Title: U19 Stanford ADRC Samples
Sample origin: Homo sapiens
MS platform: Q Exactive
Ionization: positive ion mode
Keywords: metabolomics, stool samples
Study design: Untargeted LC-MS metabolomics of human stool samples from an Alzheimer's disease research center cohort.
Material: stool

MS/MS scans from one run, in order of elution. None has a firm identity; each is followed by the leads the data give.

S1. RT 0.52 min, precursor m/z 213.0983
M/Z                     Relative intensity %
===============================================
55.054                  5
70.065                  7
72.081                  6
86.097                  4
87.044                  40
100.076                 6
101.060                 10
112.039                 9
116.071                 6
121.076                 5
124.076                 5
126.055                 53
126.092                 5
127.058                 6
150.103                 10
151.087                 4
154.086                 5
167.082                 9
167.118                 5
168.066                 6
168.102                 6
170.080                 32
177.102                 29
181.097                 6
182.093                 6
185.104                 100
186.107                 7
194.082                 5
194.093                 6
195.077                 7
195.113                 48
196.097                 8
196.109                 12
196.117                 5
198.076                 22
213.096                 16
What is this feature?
Tentative composition C8H13N4O3+.
Candidates for C8H12N4O3 [M+H]+, with the chance of each: CN(C=O)c1c(N)n(C)c(=O)n(C)c1=O (0.32); something else (0.68)
Annotated peaks: 213.096 C8H13N4O3+ (precursor); 185.104 C7H13N4O2+ (loss of CO); 170.080 C6H10N4O2+•; 126.092 C7H12NO+ (loss of CHN3O2); 126.055 C6H8NO2+ (loss of C2H5N3O); 124.076 C7H10NO+ (loss of CH3N3O2); 121.076 C7H9N2+ (loss of CH4N2O3); 116.071 C5H10NO2+ (loss of C3H3N3O); 112.039 C5H6NO2+; 101.060 C5H9O2+; 100.076 C5H10NO+; 87.044 C4H7O2+; 86.097 C5H12N+; 72.081 C4H10N+; 70.065 C4H8N+; 55.054 C4H7+

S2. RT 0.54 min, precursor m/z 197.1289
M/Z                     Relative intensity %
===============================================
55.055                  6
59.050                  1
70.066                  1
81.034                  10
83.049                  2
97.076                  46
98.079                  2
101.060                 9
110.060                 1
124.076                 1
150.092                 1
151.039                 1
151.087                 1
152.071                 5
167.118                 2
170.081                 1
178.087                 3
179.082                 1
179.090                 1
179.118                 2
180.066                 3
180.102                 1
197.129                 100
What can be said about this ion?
Tentative composition C10H17N2O2+.
Annotated peaks: 197.129 C10H17N2O2+ (precursor); 179.118 C10H15N2O+ (loss of H2O); 167.118 C9H15N2O+ (loss of CH2O); 152.071 C8H10NO2+ (loss of C2H7N); 101.060 C5H9O2+ (loss of C5H8N2); 97.076 C5H9N2+; 83.049 C5H7O+; 81.034 C5H5O+; 55.055 C4H7+

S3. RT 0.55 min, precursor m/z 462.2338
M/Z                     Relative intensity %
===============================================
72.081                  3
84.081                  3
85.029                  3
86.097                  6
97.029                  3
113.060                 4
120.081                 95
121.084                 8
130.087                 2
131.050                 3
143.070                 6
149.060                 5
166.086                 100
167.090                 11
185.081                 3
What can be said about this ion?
Fragments with one fitting formula: 143.070 C7H11O3+, 120.081 C8H10N+, 86.097 C5H12N+. Formula: undetermined. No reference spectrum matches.
